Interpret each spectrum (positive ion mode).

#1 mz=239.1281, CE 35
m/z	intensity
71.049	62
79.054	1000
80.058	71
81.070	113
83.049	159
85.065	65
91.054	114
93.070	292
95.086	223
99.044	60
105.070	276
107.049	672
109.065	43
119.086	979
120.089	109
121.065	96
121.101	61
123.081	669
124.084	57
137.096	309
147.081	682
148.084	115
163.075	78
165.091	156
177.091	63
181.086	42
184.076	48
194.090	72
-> C13H19O4+; most likely C13H18O4 as [M+H]+. No structure assigned. Confidence 0.85. The spectrum may be mixed. Observed at 6.1 min.
Peak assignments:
  71.049 C4H7O+
  79.054 C6H7+
  81.070 C6H9+
  83.049 C5H7O+
  85.065 C5H9O+
  91.054 C7H7+
  93.070 C7H9+
  95.086 C7H11+
  99.044 C5H7O2+
  105.070 C8H9+
  107.049 C7H7O+
  109.065 C7H9O+
  119.086 C9H11+
  121.065 C8H9O+
  121.101 C9H13+
  123.081 C8H11O+
  137.096 C9H13O+
  147.081 C10H11O+
  163.075 C10H11O2+
  165.091 C10H13O2+
  177.091 C11H13O2+
  181.086 C10H13O3+

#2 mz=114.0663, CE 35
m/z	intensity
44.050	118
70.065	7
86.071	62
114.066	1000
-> C4H8N3O+; most likely C4H7N3O as [M+H]+. No structure assigned. Confidence 0.78. Observed at 6.1 min.
Peak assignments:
  44.050 C2H6N+
  86.071 C3H8N3+
  114.066 C4H8N3O+ (precursor)
Structure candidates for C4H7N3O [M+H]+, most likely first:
  Creatinine, CN1CC(=O)NC1=N, p=36%
  something else, p=64%

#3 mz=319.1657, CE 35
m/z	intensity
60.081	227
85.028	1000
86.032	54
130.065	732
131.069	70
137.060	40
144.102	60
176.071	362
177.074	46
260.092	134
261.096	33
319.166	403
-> [M+H]+ of C17H22N2O4, probably C[N+](C)(C)CC(CC(=O)[O-])OC(=O)Cc1c[nH]c2ccccc12. Confidence 0.72. Observed at 6.1 min.
Peak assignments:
  60.081 C3H10N+ protonated trimethylamine
  85.028 C4H5O2+ acylcarnitine marker
  130.065 C9H8N+ indolylmethyl (quinolinium)
  137.060 C8H9O2+
  144.102 C7H14NO2+
  176.071 C10H10NO2+
  260.092 C14H14NO4+
  319.166 C17H23N2O4+ (precursor)
Structure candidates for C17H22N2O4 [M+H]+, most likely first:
  C[N+](C)(C)CC(CC(=O)[O-])OC(=O)Cc1c[nH]c2ccccc12, p=72%
  something else, p=28%

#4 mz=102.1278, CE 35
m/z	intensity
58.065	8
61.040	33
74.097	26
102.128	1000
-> C6H16N+; most likely C6H15N as [M+H]+. No structure assigned. Confidence 0.78. Observed at 6.1 min.
Peak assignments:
  58.065 C3H8N+
  74.097 C4H12N+
  102.128 C6H16N+ (precursor)
Structure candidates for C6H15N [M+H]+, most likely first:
  Triethylamine, CCN(CC)CC, p=41%
  hexylamine, CCCCCCN, p=14%
  1,3-Dimethylbutylamine, CC(C)CC(C)N, p=4%
  something else, p=41%

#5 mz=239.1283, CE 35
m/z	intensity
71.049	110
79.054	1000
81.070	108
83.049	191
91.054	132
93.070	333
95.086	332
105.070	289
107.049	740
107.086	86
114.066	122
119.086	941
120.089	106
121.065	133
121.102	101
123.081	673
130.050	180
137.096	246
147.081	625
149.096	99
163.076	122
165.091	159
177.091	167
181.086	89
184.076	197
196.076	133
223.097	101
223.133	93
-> C13H19O4+; most likely C13H18O4 as [M+H]+. No structure assigned. Confidence 0.84. The spectrum may be mixed. Observed at 6.1 min.
Peak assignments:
  71.049 C4H7O+
  79.054 C6H7+
  81.070 C6H9+
  83.049 C5H7O+
  91.054 C7H7+
  93.070 C7H9+
  95.086 C7H11+
  105.070 C8H9+
  107.049 C7H7O+
  107.086 C8H11+
  119.086 C9H11+
  121.065 C8H9O+
  121.102 C9H13+
  123.081 C8H11O+
  137.096 C9H13O+
  147.081 C10H11O+
  149.096 C10H13O+
  163.076 C10H11O2+
  165.091 C10H13O2+
  177.091 C11H13O2+
  181.086 C10H13O3+
  223.097 C12H15O4+

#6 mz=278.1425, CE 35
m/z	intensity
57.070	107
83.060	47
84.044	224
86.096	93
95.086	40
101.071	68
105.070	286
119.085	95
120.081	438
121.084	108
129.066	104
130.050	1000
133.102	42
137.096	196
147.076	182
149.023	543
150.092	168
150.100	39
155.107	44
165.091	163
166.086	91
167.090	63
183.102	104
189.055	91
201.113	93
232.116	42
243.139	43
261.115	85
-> Ion formula C12H24NO4S+; adduct and structure open. This scan alone may not settle the call. Confidence 0.97. Observed at 6.1 min.
Peak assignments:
  57.070 C4H9+
  95.086 C7H11+
  105.070 C8H9+
  119.085 C9H11+
  133.102 C10H13+
  137.096 C9H13O+
  150.092 C9H12NO+
  155.107 C9H15O2+
  165.091 C10H13O2+
  166.086 C9H12NO2+
  183.102 C10H15O3+
  201.113 C10H17O4+

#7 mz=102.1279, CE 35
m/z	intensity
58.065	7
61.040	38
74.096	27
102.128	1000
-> C6H16N+; most likely C6H15N as [M+H]+. No structure assigned. Observed at 6.1 min.

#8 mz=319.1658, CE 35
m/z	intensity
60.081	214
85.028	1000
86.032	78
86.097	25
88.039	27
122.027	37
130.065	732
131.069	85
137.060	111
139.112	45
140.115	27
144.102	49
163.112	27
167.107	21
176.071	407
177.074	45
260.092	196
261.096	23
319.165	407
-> [M+H]+ of C17H22N2O4, probably C[N+](C)(C)CC(CC(=O)[O-])OC(=O)Cc1c[nH]c2ccccc12. Confidence 0.71. Observed at 6.1 min.
Peak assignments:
  60.081 C3H10N+ protonated trimethylamine
  85.028 C4H5O2+ acylcarnitine marker
  130.065 C9H8N+ indolylmethyl (quinolinium)
  137.060 C8H9O2+
  139.112 C9H15O+
  144.102 C7H14NO2+
  176.071 C10H10NO2+
  260.092 C14H14NO4+
  319.165 C17H23N2O4+ (precursor)
Structure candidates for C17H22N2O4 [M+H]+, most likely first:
  C[N+](C)(C)CC(CC(=O)[O-])OC(=O)Cc1c[nH]c2ccccc12, p=71%
  something else, p=29%

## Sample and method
Mass spectrometer: Thermo Orbitrap Exploris 480
Run type: pooled QC
Run details: material: Urine; sample source: Solvent Mixture; chromatography: Reversed phase; ACQUITY UPLC HSS C18 (100 x 2.1mm,1.8um)
Data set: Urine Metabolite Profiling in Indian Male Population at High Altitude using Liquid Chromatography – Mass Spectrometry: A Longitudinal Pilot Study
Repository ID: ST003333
